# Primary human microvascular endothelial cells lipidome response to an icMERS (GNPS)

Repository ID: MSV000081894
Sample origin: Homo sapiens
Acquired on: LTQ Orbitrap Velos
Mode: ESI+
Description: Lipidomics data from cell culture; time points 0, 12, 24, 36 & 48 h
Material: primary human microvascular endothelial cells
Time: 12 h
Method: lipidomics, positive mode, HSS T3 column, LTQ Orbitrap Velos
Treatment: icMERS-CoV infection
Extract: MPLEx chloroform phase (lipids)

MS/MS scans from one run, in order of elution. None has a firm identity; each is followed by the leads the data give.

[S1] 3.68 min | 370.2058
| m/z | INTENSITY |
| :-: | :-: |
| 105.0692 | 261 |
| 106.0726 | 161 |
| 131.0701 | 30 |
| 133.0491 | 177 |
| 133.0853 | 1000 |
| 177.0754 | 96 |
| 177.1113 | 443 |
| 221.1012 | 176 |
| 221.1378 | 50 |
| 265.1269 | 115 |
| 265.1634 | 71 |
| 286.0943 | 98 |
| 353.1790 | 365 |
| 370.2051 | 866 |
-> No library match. Candidate ion formulas, none certain: C15H32NO9+, score 0.82. The first would be C15H28O9 as [M+NH4]+. If C15H32NO9+: peaks explained: 353.1790 C15H29O9+, 265.1634 C12H25O6+, 265.1269 C11H21O7+, 221.1378 C10H21O5+, 221.1012 C9H17O6+, 177.1113 C8H17O4+, 177.0754 C7H13O5+, 133.0853 C6H13O3+, 133.0491 C5H9O4+, 105.0692 C8H9+. Precursor loses NH3 to 353.1790.

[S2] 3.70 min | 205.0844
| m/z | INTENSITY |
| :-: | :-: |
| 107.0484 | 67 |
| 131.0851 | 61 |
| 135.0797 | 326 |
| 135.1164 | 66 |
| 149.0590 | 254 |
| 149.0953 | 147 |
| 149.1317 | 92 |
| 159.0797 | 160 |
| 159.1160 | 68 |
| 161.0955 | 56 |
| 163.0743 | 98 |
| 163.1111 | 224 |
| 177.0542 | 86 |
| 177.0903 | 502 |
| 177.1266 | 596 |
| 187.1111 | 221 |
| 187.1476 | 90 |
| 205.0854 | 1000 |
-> Tentative composition C12H13O3+. Confidence 0.71.
Assigned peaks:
205.0854 precursor
177.0903 C11H13O2+ (CO lost)
177.0542 C10H9O3+ (C2H4 lost)
163.0743 C10H11O2+ (C2H2O lost)
161.0955 C11H13O+ (CO2 lost)
159.0797 C11H11O+ (CH2O2 lost)
149.0953 C10H13O+ (C2O2 lost)
149.0590 C9H9O2+ (C3H4O lost)
135.0797 C9H11O+ (C3H2O2 lost)
131.0851 C10H11+ (C2H2O3 lost)
107.0484 C7H7O+ (C5H6O2 lost)

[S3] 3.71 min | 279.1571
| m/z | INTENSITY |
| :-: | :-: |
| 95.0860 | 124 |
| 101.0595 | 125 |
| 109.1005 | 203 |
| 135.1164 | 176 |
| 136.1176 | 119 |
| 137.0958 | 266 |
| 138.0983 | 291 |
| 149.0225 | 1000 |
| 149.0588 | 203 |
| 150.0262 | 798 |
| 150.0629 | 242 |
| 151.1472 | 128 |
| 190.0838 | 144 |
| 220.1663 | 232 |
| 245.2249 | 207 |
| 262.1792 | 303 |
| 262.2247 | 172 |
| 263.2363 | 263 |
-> C16H23O4+; most likely C16H22O4 as [M+H]+. No structure assigned. Some main peaks are unassigned, so the spectrum may be mixed.

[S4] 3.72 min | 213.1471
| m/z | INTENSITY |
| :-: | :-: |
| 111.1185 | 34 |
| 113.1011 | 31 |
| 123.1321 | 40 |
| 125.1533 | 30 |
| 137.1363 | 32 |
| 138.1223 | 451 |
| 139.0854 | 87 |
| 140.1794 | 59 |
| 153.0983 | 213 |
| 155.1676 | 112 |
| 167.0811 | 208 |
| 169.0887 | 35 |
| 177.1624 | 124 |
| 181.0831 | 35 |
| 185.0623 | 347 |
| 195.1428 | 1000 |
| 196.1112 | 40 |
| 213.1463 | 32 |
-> Tentative composition C12H21O3+. This scan alone may not settle the call. Some main peaks are unassigned, so the spectrum may be mixed.

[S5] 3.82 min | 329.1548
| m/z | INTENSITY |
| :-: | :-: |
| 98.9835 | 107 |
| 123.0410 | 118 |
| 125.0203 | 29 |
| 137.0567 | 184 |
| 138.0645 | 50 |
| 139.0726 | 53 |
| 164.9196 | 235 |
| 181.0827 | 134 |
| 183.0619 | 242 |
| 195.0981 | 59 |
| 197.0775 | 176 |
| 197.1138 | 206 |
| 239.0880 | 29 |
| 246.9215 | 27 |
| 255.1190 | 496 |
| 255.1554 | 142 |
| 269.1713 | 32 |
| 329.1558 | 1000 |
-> Tentative composition C14H26NaO7+. This ion alone may not settle the call. Confidence 0.58.
Assigned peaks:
329.1558 precursor
255.1554 C12H24NaO4+ (C2H2O3 lost)
255.1190 C11H20NaO5+ (C3H6O2 lost)
239.0880 C10H16NaO5+ (C4H10O2 lost)
197.1138 C9H18NaO3+
197.0775 C8H14NaO4+
195.0981 C9H16NaO3+
183.0619 C7H12NaO4+
181.0827 C8H14NaO3+
139.0726 C6H12NaO2+
137.0567 C6H10NaO2+
125.0203 C4H6NaO3+
123.0410 C5H8NaO2+

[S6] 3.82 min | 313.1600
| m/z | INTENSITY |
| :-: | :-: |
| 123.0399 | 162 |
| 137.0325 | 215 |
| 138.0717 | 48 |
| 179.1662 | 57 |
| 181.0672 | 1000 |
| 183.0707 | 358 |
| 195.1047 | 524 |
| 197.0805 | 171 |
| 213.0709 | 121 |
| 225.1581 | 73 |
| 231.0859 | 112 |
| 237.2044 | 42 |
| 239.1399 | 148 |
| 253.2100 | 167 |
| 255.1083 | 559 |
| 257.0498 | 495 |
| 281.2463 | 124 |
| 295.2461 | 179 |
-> Tentative composition C14H26NaO6+. This scan alone may not settle the call. Some main peaks are unassigned, so the spectrum may be mixed.

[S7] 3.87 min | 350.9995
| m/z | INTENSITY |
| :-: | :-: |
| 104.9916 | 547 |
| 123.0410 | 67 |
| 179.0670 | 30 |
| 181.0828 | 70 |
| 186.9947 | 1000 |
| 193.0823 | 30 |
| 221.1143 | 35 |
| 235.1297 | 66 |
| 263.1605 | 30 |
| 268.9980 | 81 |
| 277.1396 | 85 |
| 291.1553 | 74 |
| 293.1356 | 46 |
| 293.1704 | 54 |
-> Reads as salt cluster ion (C8H12O8Na5+). Confidence 0.66.

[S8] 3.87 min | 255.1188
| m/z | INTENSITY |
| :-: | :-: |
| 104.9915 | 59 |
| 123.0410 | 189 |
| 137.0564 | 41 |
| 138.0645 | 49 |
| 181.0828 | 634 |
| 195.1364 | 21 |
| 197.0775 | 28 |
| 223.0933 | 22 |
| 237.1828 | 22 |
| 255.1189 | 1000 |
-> Tentative composition C11H20NaO5+. Confidence 0.65.
Assigned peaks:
255.1189 precursor
197.0775 C8H14NaO4+ (C3H6O lost)
181.0828 C8H14NaO3+ (C3H6O2 lost)
137.0564 C6H10NaO2+
123.0410 C5H8NaO2+

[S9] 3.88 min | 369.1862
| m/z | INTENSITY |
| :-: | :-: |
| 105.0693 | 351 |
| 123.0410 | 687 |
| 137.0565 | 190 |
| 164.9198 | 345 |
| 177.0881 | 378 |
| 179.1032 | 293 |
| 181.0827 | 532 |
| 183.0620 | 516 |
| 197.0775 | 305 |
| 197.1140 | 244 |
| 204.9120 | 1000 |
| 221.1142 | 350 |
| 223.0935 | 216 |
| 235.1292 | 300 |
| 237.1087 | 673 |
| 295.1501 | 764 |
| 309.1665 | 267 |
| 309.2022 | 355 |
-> C17H30NaO7+; most likely C17H30O7 as [M+Na]+. No structure assigned. Confidence 0.84.
Assigned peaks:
309.1665 C15H26NaO5+ (C2H4O2 lost)
295.1501 C14H24NaO5+ (C3H6O2 lost)
237.1087 C11H18NaO4+
235.1292 C12H20NaO3+
223.0935 C10H16NaO4+
221.1142 C11H18NaO3+
197.1140 C9H18NaO3+
197.0775 C8H14NaO4+
183.0620 C7H12NaO4+
181.0827 C8H14NaO3+
179.1032 C9H16NaO2+
177.0881 C9H14NaO2+
137.0565 C6H10NaO2+
123.0410 C5H8NaO2+
105.0693 C8H9+

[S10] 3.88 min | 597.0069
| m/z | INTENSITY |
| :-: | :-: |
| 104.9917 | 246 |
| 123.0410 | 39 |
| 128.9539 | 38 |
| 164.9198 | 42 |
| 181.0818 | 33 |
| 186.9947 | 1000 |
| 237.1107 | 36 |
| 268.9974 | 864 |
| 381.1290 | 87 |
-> Reads as salt cluster ion (C14H21O14Na8+). Confidence 0.94.

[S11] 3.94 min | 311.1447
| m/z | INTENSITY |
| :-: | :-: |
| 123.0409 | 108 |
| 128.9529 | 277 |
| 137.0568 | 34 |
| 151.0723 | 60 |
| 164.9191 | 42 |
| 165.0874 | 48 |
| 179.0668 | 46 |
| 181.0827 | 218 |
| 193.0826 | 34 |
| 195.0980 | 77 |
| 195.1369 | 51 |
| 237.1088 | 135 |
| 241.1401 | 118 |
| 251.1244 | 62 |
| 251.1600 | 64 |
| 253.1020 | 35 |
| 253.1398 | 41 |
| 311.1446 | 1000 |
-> Tentative composition C14H24NaO6+. Confidence 0.61.
Assigned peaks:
311.1446 precursor
253.1398 C12H22NaO4+ (C2H2O2 lost)
251.1244 C12H20NaO4+ (C2H4O2 lost)
241.1401 C11H22NaO4+ (C3H2O2 lost)
237.1088 C11H18NaO4+ (C3H6O2 lost)
195.1369 C12H19O2+
195.0980 C9H16NaO3+
193.0826 C9H14NaO3+
181.0827 C8H14NaO3+
179.0668 C8H12NaO3+
165.0874 C8H14NaO2+
151.0723 C7H12NaO2+
137.0568 C6H10NaO2+
123.0409 C5H8NaO2+

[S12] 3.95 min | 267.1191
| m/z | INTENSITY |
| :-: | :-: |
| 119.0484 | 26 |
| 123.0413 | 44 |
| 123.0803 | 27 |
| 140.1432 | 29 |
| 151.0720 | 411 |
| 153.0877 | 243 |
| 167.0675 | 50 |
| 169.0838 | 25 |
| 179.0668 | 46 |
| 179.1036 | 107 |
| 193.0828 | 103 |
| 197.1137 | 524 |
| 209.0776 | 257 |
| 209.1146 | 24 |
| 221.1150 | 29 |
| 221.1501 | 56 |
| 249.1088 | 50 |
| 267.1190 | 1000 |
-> Tentative composition C12H20NaO5+. This spectrum alone may not be enough to confirm it. Confidence 0.76.
Assigned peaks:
267.1190 precursor
249.1088 C12H18NaO4+ (H2O lost)
209.1146 C10H18NaO3+ (C2H2O2 lost)
209.0776 C9H14NaO4+ (C3H6O lost)
197.1137 C9H18NaO3+ (C3H2O2 lost)
193.0828 C9H14NaO3+ (C3H6O2 lost)
179.1036 C9H16NaO2+ (C3H4O3 lost)
179.0668 C8H12NaO3+ (C4H8O2 lost)
167.0675 C7H12NaO3+
153.0877 C7H14NaO2+
151.0720 C7H12NaO2+
123.0803 C8H11O+
123.0413 C5H8NaO2+
119.0484 C8H7O+

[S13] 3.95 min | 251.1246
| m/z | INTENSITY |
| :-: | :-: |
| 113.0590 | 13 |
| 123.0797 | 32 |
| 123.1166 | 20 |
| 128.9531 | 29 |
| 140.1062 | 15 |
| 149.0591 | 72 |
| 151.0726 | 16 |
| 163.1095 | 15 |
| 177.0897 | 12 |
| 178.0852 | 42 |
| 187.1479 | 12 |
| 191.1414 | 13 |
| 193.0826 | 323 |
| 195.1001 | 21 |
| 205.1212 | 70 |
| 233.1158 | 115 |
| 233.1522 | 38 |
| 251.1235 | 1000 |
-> C12H20NaO4+; most likely C12H20O4 as [M+Na]+. No structure assigned. Confidence 0.82.
Assigned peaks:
251.1235 precursor
195.1001 C11H15O3+ (CH5NaO lost)
193.0826 C9H14NaO3+ (C3H6O lost)
151.0726 C7H12NaO2+
149.0591 C9H9O2+
123.1166 C9H15+
123.0797 C8H11O+
113.0590 C6H9O2+

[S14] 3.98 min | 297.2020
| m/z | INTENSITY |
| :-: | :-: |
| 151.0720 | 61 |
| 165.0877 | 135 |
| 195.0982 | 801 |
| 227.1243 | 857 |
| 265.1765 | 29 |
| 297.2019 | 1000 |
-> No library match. Candidate ion formulas, none certain: C15H30NaO4+, score 0.21.

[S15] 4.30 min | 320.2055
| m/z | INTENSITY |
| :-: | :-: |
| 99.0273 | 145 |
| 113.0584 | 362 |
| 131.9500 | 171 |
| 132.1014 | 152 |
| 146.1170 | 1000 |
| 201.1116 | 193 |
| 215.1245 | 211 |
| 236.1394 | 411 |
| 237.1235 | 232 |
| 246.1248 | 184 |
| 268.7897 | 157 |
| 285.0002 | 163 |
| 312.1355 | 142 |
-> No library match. No confident formula. By mass alone: 146.1170 C7H16NO2+, 132.1014 C6H14NO2+.

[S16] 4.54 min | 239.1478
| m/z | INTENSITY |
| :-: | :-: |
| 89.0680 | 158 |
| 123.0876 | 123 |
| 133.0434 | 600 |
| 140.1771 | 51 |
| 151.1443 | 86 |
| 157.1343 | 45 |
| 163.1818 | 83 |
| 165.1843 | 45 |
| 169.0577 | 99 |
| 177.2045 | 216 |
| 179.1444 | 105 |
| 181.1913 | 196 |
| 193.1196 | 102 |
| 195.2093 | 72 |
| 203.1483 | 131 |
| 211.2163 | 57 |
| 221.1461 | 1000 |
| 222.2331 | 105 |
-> Tentative composition C10H23O6+. This scan alone may not settle the call. Some main peaks are unassigned, so the spectrum may be mixed.

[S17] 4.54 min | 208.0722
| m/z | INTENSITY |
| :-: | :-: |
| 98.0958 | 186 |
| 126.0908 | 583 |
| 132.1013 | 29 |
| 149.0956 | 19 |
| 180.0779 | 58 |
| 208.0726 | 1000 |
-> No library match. Candidate ion formulas, none certain: C7H15NO4P+, score 0.49. Precursor loses CO to 180.0779. By mass alone: 126.0908 C7H12NO+, 98.0958 C6H12N+.

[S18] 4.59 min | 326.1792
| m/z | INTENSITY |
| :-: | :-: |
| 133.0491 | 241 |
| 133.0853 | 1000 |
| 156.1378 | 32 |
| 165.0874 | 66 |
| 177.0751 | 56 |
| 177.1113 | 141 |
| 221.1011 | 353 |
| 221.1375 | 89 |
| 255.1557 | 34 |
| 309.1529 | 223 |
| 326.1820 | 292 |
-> Tentatively 1,3,6,9,12,15,18-heptaoxacycloicosan-2-one, O=C1OCCOCCOCCOCCOCCOCCO1 or a related isomer (C13H24O8, [M+NH4]+). Confidence 0.51.
Possible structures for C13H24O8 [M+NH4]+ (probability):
1,3,6,9,12,15,18-heptaoxacycloicosan-2-one, O=C1OCCOCCOCCOCCOCCOCCO1 (41%)
1,4,7,10,13,16-hexaoxacyclooctadecane-2-carboxylic acid, O=C(O)C1COCCOCCOCCOCCOCCO1 (5%)
none of these (54%)
Assigned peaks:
326.1820 precursor
309.1529 C13H25O8+ (NH3 lost)
221.1375 C10H21O5+
221.1011 C9H17O6+
177.1113 C8H17O4+
177.0751 C7H13O5+
133.0853 C6H13O3+
133.0491 C5H9O4+

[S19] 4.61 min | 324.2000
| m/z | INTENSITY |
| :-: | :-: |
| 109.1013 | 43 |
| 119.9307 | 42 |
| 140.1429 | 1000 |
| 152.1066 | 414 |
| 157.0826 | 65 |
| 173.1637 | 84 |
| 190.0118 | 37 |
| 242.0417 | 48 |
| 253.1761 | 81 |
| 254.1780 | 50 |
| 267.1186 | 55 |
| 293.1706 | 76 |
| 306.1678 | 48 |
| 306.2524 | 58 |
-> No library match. Candidate ion formulas, none certain: C14H30NO7+, score 0.41. By mass alone: 152.1066 C9H14NO+, 140.1429 C9H18N+.

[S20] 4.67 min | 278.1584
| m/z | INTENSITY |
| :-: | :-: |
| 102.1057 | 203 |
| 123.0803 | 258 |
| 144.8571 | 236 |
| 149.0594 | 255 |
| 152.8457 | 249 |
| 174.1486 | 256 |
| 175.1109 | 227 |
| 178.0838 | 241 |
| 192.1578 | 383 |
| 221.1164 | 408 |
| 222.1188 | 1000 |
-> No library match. No confident formula. Precursor loses C3H2O3 to 192.1578. By mass alone: 174.1486 C9H20NO2+, 123.0803 C8H11O+.

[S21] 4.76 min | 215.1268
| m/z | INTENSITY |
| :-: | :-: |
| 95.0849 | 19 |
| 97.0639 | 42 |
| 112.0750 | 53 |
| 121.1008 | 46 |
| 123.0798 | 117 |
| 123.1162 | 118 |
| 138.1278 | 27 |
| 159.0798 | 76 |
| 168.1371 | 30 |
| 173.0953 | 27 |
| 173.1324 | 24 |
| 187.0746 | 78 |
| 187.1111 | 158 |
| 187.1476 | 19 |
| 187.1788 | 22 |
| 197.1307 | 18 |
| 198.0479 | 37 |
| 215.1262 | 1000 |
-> Tentative composition C11H19O4+. This spectrum alone may not be enough to confirm it.

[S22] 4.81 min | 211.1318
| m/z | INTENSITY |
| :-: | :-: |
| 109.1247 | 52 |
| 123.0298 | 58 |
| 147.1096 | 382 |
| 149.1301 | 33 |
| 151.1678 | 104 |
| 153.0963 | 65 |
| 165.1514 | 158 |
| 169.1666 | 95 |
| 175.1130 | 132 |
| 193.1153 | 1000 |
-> C12H19O3+; most likely C12H18O3 as [M+H]+. No structure assigned. Some main peaks are unassigned, so the spectrum may be mixed.

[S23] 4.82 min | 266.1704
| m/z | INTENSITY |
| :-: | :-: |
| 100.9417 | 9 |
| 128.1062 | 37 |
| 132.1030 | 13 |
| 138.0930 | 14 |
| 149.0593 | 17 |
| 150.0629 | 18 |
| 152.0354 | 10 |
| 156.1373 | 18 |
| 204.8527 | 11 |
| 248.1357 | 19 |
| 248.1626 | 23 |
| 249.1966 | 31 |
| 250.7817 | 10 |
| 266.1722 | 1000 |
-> Tentative composition C13H25NNaO3+. This ion alone may not settle the call.

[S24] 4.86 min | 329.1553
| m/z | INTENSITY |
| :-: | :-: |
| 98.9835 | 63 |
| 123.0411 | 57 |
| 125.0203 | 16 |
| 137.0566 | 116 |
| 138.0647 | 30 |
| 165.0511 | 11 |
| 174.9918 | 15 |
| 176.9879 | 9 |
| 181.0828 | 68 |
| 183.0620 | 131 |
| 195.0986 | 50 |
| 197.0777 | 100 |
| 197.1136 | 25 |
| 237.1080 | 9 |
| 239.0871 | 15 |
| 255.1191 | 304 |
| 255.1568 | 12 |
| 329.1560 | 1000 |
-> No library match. Candidate ion formulas, none certain: C14H26NaO7+, score 0.14.

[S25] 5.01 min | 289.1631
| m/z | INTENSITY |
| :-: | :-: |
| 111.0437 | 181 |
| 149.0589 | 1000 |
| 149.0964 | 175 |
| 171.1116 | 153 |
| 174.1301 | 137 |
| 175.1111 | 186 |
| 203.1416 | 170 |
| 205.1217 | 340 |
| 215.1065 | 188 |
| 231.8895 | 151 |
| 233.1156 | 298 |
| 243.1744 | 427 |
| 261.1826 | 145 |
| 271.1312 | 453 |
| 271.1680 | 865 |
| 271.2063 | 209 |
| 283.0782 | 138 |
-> Tentative composition C14H25O6+. This ion alone may not settle the call.
